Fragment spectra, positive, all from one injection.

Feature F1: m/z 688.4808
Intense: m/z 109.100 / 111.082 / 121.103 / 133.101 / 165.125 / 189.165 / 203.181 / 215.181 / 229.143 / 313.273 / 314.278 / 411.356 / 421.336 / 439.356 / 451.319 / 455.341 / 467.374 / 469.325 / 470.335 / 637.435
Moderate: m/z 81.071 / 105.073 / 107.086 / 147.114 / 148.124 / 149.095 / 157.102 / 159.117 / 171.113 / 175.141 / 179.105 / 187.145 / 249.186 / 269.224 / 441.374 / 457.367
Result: Fragments with one fitting formula: 159.117 C12H15+, 109.100 C8H13+, 107.086 C8H11+. RT = 13.1 min

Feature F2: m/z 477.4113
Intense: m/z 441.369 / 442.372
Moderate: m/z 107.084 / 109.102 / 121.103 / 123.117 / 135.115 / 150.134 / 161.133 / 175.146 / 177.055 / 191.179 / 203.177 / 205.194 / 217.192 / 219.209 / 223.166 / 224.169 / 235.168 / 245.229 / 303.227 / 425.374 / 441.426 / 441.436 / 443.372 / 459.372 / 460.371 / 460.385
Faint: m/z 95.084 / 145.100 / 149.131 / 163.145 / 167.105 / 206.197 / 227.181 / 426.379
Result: C30H54NO3+; most likely C30H50O3 as [M+NH4]+. No structure assigned. What was isolated is the M+1 isotope of that ion. RT = 13.1 min

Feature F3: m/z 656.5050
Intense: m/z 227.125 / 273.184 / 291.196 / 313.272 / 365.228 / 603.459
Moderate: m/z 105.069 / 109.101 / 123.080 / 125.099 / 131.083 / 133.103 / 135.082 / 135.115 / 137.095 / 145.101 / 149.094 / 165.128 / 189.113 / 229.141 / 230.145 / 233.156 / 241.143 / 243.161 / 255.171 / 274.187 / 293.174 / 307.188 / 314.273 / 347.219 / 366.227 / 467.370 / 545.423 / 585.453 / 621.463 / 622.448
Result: Tentatively CCCCCC(O)C=CC1C(O)CC(O)C1CC=CCC(=O)OC(CO)COC(=O)CCCCCCCCCCCCC(C)C or a related isomer (C37H66O8, [M+NH4]+). RT = 13.1 min.
Annotated peaks: m/z 603.459 C37H63O6+ | m/z 467.370 C28H51O5+ | m/z 347.219 C21H31O4+ | m/z 313.272 C19H37O3+ | m/z 307.188 C18H27O4+ | m/z 293.174 C17H25O4+ | m/z 291.196 C18H27O3+ | m/z 273.184 C18H25O2+ | m/z 241.143 C13H21O4+ | m/z 227.125 C12H19O4+ | m/z 145.101 C11H13+ | m/z 137.095 C9H13O+ | m/z 123.080 C8H11O+ | m/z 109.101 C8H13+ | m/z 105.069 C8H9+

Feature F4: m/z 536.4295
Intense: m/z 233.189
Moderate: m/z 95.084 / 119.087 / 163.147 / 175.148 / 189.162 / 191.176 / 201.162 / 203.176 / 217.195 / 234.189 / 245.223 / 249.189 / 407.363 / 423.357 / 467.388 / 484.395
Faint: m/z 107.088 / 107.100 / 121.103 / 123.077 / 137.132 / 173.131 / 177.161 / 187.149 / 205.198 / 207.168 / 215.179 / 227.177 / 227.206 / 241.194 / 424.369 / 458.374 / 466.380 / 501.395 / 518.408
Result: Ion formula probably C32H58NO5+. RT = 13.1 min.
Possible structures (probability): COC(=O)OC1CCC2(C)C(CCC3(C)C2CC(O)C2C(C(C)(O)CCC=C(C)C)CCC23C)C1(C)C as [M+NH4]+, p=0.13 | COC(=O)OC1CCC2(C)C(CCC3(C)C2CC(O)C2C(C(C)=CCCC(C)(C)O)CCC23C)C1(C)C as [M+NH4]+, p=0.11 | CC(=O)OC1CCC2(C)C(CCC3(C)C2CC(O)C2C(C(C)(O)CCC=C(C)C)C(O)CC23C)C1(C)C as [M+NH4]+, p=0.11 | CC(C)(O)CCCC(C)(O)C1CCC2(C)C1C(O)CC1C3(C)CCC(OC(=O)CN)C(C)(C)C3CCC12C as [M+H]+, p=0.04 | none of these, p=0.61
Annotated peaks: m/z 484.395 C28H54NO5+ | m/z 407.363 C30H47+ | m/z 233.189 C16H25O+ | m/z 217.195 C16H25+ | m/z 215.179 C16H23+ | m/z 201.162 C15H21+ | m/z 189.162 C14H21+ | m/z 175.148 C13H19+ | m/z 173.131 C13H17+ | m/z 163.147 C12H19+ | m/z 137.132 C10H17+

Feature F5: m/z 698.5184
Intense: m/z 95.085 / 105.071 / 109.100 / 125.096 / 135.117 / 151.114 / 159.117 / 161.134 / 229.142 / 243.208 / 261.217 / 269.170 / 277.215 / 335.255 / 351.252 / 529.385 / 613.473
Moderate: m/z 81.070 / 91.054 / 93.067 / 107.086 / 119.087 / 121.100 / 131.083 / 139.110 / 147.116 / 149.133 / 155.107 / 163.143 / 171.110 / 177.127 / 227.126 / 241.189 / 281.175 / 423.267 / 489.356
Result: Fragments with one fitting formula: 163.143 C7H19N2O2+, 159.117 C12H15+, 147.116 C11H15+, 135.117 C10H15+, 125.096 C8H13O+, 95.085 C7H11+, 91.054 C7H7+, 81.070 C6H9+. Often a marker: 91.054 (benzyl or tropylium); isomers are possible. RT = 13.2 min

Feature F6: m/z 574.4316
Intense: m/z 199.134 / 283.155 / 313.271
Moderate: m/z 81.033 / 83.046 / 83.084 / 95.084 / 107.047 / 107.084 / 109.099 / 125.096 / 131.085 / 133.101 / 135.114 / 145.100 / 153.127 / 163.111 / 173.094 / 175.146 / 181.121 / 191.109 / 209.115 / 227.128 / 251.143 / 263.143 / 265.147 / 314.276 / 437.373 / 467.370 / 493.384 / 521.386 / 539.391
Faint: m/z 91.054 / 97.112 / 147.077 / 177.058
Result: Fragments with one fitting formula: 163.111 C11H15O+, 145.100 C11H13+, 131.085 C10H11+, 125.096 C8H13O+. RT = 13.2 min

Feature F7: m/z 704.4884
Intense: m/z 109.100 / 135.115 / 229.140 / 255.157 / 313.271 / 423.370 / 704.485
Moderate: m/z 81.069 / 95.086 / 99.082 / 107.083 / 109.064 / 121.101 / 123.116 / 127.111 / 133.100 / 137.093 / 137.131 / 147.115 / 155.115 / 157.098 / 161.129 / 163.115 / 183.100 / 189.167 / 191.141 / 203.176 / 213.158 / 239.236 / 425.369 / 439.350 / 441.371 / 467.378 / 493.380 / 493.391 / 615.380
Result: Fragments with one fitting formula: 137.131 C10H17+, 123.116 C9H15+, 109.100 C8H13+, 95.086 C7H11+, 81.069 C6H9+. RT = 13.2 min

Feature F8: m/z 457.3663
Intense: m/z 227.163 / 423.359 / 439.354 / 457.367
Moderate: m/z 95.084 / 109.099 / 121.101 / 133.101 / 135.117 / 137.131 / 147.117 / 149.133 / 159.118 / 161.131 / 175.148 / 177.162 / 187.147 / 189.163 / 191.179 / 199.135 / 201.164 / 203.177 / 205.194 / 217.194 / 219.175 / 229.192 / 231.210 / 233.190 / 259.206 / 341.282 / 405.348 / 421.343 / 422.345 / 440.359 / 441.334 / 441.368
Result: The ion is C30H49O3+. RT = 13.3 min.
Annotated peaks: m/z 457.367 precursor | m/z 441.334 C29H45O3+ | m/z 439.354 C30H47O2+ | m/z 421.343 C30H45O+ | m/z 341.282 C24H37O+ | m/z 259.206 C18H27O+ | m/z 233.190 C16H25O+ | m/z 231.210 C17H27+ | m/z 227.163 C13H23O3+ | m/z 217.194 C16H25+ | m/z 205.194 C15H25+ | m/z 203.177 C15H23+ | m/z 191.179 C14H23+ | m/z 189.163 C14H21+ | m/z 187.147 C14H19+ | m/z 175.148 C13H19+ | m/z 147.117 C11H15+ | m/z 135.117 C10H15+ | m/z 95.084 C7H11+

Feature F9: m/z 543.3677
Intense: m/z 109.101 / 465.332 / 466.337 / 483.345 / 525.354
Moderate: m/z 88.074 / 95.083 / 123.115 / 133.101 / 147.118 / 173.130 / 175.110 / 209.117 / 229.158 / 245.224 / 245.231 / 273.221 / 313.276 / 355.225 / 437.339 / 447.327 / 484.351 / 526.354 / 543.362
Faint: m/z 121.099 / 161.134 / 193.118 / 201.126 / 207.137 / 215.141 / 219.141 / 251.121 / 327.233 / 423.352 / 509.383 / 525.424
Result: Losses from the precursor: H2O to 525.354, C2H4O2 to 483.345. Fragments with one fitting formula: 109.101 C8H13+. RT = 13.3 min

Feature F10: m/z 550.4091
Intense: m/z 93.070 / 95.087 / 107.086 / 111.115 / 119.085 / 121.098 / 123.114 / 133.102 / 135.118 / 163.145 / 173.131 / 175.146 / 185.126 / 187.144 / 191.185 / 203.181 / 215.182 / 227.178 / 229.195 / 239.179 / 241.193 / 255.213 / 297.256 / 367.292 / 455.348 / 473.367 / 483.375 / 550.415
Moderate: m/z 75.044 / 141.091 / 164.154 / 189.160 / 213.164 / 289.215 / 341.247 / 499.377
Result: Ion formula probably C32H56NO6+. RT = 13.4 min

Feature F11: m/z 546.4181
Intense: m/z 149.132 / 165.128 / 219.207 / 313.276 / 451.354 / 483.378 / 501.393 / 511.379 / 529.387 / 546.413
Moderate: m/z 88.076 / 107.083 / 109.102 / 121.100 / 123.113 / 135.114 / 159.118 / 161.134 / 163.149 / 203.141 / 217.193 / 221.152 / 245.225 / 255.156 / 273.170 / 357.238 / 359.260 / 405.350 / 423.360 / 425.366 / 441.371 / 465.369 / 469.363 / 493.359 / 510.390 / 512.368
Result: Losses from the precursor: H2O + NH3 to 511.379. Fragments with one fitting formula: 88.076 C4H10NO+. RT = 13.4 min

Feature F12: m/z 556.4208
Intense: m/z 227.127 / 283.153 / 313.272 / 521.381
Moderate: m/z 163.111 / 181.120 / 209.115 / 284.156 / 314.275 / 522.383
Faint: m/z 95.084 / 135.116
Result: Ion formula probably C31H58NO7+. RT = 13.4 min.
Annotated peaks: m/z 521.381 C31H53O6+ | m/z 313.272 C19H37O3+ | m/z 283.153 C15H23O5+ | m/z 227.127 C12H19O4+ | m/z 209.115 C12H17O3+ | m/z 181.120 C11H17O2+ | m/z 163.111 C11H15O+ | m/z 135.116 C10H15+

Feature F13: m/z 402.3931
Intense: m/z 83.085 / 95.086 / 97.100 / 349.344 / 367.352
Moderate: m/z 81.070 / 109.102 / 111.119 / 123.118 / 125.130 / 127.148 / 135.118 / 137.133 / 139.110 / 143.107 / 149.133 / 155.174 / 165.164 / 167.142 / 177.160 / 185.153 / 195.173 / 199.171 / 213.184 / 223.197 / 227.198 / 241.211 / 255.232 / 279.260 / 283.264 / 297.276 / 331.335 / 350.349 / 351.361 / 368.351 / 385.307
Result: C24H52NO3+; most likely C24H48O3 as [M+NH4]+. No structure assigned. RT = 13.4 min

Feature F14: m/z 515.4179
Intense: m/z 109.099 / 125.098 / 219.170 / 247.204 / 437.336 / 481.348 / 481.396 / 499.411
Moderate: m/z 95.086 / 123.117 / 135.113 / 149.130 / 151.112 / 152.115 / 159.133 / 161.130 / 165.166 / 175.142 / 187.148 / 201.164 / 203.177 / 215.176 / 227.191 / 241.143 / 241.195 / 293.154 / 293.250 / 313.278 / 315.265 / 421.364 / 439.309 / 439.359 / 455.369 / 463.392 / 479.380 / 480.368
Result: Fragments with one fitting formula: 151.112 C10H15O+, 123.117 C9H15+. RT = 13.5 min

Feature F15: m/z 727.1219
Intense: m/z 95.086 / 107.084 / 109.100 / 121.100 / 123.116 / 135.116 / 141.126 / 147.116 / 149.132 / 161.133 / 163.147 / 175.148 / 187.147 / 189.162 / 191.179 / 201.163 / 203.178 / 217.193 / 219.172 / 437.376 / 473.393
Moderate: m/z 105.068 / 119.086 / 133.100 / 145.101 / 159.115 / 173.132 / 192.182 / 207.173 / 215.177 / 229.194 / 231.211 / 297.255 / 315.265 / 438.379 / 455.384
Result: Fragments with one fitting formula: 173.132 C13H17+, 163.147 C12H19+, 159.115 C12H15+, 147.116 C11H15+, 145.101 C11H13+, 135.116 C10H15+, 123.116 C9H15+, 119.086 C9H11+, 109.100 C8H13+, 107.084 C8H11+, 95.086 C7H11+. RT = 13.5 min

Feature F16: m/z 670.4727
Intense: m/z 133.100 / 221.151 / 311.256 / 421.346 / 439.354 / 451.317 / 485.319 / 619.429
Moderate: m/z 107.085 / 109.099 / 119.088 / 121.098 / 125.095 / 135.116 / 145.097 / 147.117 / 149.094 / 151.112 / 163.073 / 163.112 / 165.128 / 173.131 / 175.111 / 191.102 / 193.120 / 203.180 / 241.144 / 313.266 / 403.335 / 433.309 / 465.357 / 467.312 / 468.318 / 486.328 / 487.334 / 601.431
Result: Fragments with one fitting formula: 173.131 C13H17+, 151.112 C10H15O+, 147.117 C11H15+, 135.116 C10H15+, 107.085 C8H11+. RT = 13.5 min

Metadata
Sample origin: Euphorbia myrsinites
Instrument: Maxis II q-TOF
Preparation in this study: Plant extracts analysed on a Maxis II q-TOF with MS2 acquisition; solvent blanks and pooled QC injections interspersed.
Study: Various plant parts
Keywords: Euphorbia, LC-MS
